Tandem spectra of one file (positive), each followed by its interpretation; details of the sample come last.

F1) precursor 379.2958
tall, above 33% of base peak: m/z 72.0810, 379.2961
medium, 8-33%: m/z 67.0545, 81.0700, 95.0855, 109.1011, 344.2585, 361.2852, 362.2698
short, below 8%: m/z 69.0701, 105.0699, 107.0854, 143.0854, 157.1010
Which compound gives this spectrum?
Tentative composition C22H39N2O3+. A better scan would help confirm this. (p = 0.67). Observed at 4.5 min.
Assigned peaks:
  67.0545: C5H7+
  69.0701: C5H9+
  72.0810: C4H10N+
  81.0700: C6H9+
  95.0855: C7H11+
  105.0699: C8H9+
  107.0854: C8H11+
  109.1011: C8H13+
  143.0854: C11H11+
  157.1010: C12H13+
  344.2585: C22H34NO2+ loss of H2O + NH3
  361.2852: C22H37N2O2+ loss of H2O
  362.2698: C22H36NO3+ loss of NH3
  379.2961: C22H39N2O3+ (precursor)

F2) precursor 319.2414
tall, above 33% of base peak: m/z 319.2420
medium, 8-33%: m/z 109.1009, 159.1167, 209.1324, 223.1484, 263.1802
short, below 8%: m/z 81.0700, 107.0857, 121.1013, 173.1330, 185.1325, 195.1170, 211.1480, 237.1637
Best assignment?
Tentative composition C24H31+. A better scan would help confirm this. (p = 0.69). Observed at 4.5 min.
Assigned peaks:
  81.0700: C6H9+
  107.0857: C8H11+
  109.1009: C8H13+
  121.1013: C9H13+
  159.1167: C12H15+
  173.1330: C13H17+
  185.1325: C14H17+
  195.1170: C15H15+
  209.1324: C16H17+
  211.1480: C16H19+
  223.1484: C17H19+ loss of C7H12
  237.1637: C18H21+ loss of C6H10
  319.2420: C24H31+ (precursor)

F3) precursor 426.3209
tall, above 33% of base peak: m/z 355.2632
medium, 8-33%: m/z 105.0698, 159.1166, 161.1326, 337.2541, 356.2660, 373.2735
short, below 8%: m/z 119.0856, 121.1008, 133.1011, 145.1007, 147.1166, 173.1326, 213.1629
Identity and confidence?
Likely Muricholic acid, CC(CCC(=O)O)C1CCC2C3C(O)C(O)C4CC(O)CCC4(C)C3CCC12C (C24H40O5, [M+NH4]+). Likely class: Steroids and steroid derivatives. (p = 0.71). Observed at 4.5 min.
Chance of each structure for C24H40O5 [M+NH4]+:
  Muricholic acid, CC(CCC(=O)O)C1CCC2C3C(O)C(O)C4CC(O)CCC4(C)C3CCC12C 71%
  CC(CCC(=O)O)C1CCC2C3C(O)CC4CC(O)CCC4(C)C3C(O)CC12C 5%
  something else 24%
Assigned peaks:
  105.0698: C8H9+
  119.0856: C9H11+
  121.1008: C9H13+
  133.1011: C10H13+
  145.1007: C11H13+
  147.1166: C11H15+
  159.1166: C12H15+
  161.1326: C12H17+
  173.1326: C13H17+
  213.1629: C16H21+
  355.2632: C24H35O2+ loss of H9NO3
  373.2735: C24H37O3+ loss of 2 H2O + NH3

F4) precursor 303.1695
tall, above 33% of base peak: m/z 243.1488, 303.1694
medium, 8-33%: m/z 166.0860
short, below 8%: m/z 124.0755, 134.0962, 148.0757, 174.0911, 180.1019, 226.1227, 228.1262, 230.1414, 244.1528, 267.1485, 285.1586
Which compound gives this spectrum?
Tentatively CCC1=C(C)C(=O)NC1=Cc1[nH]c(C)c(CCC(=O)O)c1C or a related isomer (C17H22N2O3, [M+H]+). Likely class: Tetrapyrroles and derivatives. (p = 0.52). Observed at 4.5 min.
Chance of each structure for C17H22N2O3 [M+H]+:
  CCC1=C(C)C(=O)NC1=Cc1[nH]c(C)c(CCC(=O)O)c1C 29%
  CCC1=C(CC)C(=Cc2[nH]cc(CCC(=O)O)c2C)NC1=O 5%
  CCC1=C(C)C(=O)NC1=Cc1cc(C)c(CCCC(=O)O)[nH]1 4%
  something else 62%
Assigned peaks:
  124.0755: C7H10NO+
  148.0757: C9H10NO+
  166.0860: C9H12NO2+
  180.1019: C10H14NO2+
  243.1488: C15H19N2O+ loss of C2H4O2
  285.1586: C17H21N2O2+ loss of H2O
  303.1694: C17H23N2O3+ (precursor)

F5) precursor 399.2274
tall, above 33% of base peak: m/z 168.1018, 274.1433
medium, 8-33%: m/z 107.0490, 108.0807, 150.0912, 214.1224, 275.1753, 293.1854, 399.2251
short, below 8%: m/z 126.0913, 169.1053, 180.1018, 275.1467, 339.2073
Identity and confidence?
Likely formula C23H30N2O4 ([M+H]+, ion C23H31N2O4+). (p = 0.84). Observed at 4.6 min.
Assigned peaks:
  107.0490: C7H7O+
  108.0807: C7H10N+
  126.0913: C7H12NO+
  150.0912: C9H12NO+
  168.1018: C9H14NO2+
  180.1018: C10H14NO2+
  214.1224: C14H16NO+
  274.1433: C16H20NO3+
  275.1753: C16H23N2O2+
  293.1854: C16H25N2O3+
  339.2073: C21H27N2O2+ loss of C2H4O2
  399.2251: C23H31N2O4+ (precursor)

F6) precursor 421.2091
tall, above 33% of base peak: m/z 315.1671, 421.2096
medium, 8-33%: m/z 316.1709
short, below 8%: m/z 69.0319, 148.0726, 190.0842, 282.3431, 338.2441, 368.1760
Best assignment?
Likely formula C23H30N2O4 ([M+Na]+, ion C23H30N2NaO4+). (p = 0.76). Observed at 4.6 min.
Assigned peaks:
  148.0726: C7H11NNaO+
  190.0842: C9H13NNaO2+
  315.1671: C16H24N2NaO3+
  421.2096: C23H30N2NaO4+ (precursor)

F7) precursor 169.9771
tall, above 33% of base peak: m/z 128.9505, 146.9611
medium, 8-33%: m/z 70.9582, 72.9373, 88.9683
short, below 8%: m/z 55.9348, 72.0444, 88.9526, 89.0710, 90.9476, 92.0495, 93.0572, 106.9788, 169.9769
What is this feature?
Likely inorganic or metal-containing ion. (p = 0.80). Observed at 4.6 min.

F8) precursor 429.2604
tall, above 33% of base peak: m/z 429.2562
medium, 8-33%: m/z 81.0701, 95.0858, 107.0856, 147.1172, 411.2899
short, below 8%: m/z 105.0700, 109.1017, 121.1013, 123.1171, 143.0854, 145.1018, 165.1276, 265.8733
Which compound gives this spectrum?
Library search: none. No formula scored well. Fragments with one fitting formula: 165.1276 C11H17O+, 147.1172 C11H15+, 143.0854 C11H11+, 123.1171 C9H15+, 121.1013 C9H13+, 107.0856 C8H11+, 105.0700 C8H9+, 95.0858 C7H11+, 81.0701 C6H9+. Observed at 4.7 min.

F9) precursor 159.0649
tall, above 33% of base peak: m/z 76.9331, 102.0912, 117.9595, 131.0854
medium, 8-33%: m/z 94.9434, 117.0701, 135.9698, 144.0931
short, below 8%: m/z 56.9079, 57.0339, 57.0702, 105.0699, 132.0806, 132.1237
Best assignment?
Likely inorganic or metal-containing ion. A better scan would help confirm this. (p = 0.78). Observed at 4.7 min.

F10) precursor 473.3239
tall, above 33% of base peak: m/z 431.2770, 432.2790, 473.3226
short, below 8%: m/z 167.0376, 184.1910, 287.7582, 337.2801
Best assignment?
Tentative composition C27H46NaO5+. Observed at 4.7 min.

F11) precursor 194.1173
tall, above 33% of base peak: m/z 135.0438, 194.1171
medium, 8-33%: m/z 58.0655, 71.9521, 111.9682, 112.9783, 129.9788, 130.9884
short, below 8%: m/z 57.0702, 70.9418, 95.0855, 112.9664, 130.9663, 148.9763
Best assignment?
Likely formula C11H16NO2 ([M]+, ion C11H16NO2+). Observed at 4.7 min.

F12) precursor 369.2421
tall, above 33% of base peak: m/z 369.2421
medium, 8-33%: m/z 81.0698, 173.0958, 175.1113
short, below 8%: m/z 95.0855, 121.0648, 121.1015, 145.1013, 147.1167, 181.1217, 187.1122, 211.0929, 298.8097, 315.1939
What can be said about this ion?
Tentative composition C24H33O3+. (p = 0.79). Observed at 4.8 min.
Chance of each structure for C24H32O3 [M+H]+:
  CC12CCC(=O)C=C1CCC1C2=CCC2(C)C1CC(C1CC1)C2C(=O)CO 18%
  CC1CC12CC1C3CCC4=CC(=O)CCC4(C)C3=CCC1(C)C2C(=O)CO 9%
  CC12CCC(=O)CC1=CCC1C2CCC2(C)C(c3coc(CO)c3)CCC12 6%
  CCC12CCC(=O)C=C1CCC1C2=CCC2(C)C1CCCC21CCC(=O)O1 5%
  something else 62%
Assigned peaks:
  81.0698: C6H9+
  95.0855: C7H11+
  121.0648: C8H9O+
  121.1015: C9H13+
  145.1013: C11H13+
  147.1167: C11H15+
  173.0958: C12H13O+
  175.1113: C12H15O+
  181.1217: C11H17O2+
  187.1122: C13H15O+
  369.2421: C24H33O3+ (precursor)

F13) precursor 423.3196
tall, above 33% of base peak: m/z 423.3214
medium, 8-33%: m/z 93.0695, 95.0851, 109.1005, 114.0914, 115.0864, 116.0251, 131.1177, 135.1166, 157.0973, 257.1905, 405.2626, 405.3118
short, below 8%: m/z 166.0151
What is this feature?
Tentative composition C24H43N2O4+. A better scan would help confirm this. (p = 0.83). Observed at 4.8 min.
Assigned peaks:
  93.0695: C7H9+
  95.0851: C7H11+
  109.1005: C8H13+
  114.0914: C6H12NO+
  115.0864: C5H11N2O+
  131.1177: C6H15N2O+
  135.1166: C10H15+
  157.0973: C7H13N2O2+
  405.3118: C24H41N2O3+ loss of H2O
  423.3214: C24H43N2O4+ (precursor)

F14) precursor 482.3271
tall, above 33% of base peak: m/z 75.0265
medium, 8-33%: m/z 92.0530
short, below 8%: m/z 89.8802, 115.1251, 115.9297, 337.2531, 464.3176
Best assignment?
Tentatively CSCCNC(=O)CCC(C)C1CCC2C3C(O)C(O)C4CC(O)CCC4(C)C3CCC12C or a related isomer (C27H47NO4S, [M+H]+). Likely class: Steroids and steroid derivatives. (p = 0.51). Observed at 4.9 min.
Chance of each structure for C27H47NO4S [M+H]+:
  CSCCNC(=O)CCC(C)C1CCC2C3C(O)C(O)C4CC(O)CCC4(C)C3CCC12C 41%
  CSCCNC(=O)CCC(C)C1CCC2C3C(O)CC4CC(O)CCC4(C)C3CC(O)C12C 23%
  something else 36%
Assigned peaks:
  75.0265: C3H7S+
  92.0530: C3H10NS+
  337.2531: C24H33O+
  464.3176: C27H46NO3S+ loss of H2O

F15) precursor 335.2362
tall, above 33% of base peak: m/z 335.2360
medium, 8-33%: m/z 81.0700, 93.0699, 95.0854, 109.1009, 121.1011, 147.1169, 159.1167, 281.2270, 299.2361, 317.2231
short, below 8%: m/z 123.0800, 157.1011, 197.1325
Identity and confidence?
Ion formula C24H31O+; adduct and structure open. (p = 0.97). Observed at 4.9 min.
Chance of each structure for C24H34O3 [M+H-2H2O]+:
  3beta-Hydroxychola-5,16,22-trien-24-oic Acid, CC(C=CC(=O)O)C1=CCC2C3CC=C4CC(O)CCC4(C)C3CCC12C 10%
  CC12CCC(O)C=C1C1CC1C1C2CCC2(C)C1C1CC1C21CCC(O)O1 5%
  CC12CCC(O)CC1=CC(O)C1C2CCC2(C)C(C3=CCCC3)C(=O)CC12 4%
  something else 81%
Assigned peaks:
  81.0700: C6H9+
  93.0699: C7H9+
  95.0854: C7H11+
  109.1009: C8H13+
  121.1011: C9H13+
  123.0800: C8H11O+
  147.1169: C11H15+
  157.1011: C12H13+
  159.1167: C12H15+
  197.1325: C15H17+
  281.2270: C21H29+ loss of C3H2O
  335.2360: C24H31O+ (precursor)

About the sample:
Sample origin: Rattus
Mass spectrometer: Q Exactive
Preparation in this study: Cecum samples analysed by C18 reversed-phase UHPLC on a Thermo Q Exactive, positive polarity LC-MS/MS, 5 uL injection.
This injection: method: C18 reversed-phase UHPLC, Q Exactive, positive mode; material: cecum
Title: SEED - Rat Cecum
